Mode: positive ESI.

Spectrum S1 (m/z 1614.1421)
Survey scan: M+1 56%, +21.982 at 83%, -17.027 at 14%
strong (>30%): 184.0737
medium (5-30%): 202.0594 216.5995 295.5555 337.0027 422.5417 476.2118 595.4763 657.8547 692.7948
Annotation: Tentative composition C90H164N2NaO16P2+. Observed at 8.2 min. Energy setting: 27.5.

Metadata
Sample origin: Mus musculus
MS platform: Thermo Q Exactive Orbitrap
Sample metadata: treatment: dimethyl fumarate; medium: linoleic acid-enriched diet; material: blood plasma; chromatography: Reversed phase; Thermo Acclaim C30 (150 x 2.1mm,3um); sample source: Plasma; diet: LA
Title: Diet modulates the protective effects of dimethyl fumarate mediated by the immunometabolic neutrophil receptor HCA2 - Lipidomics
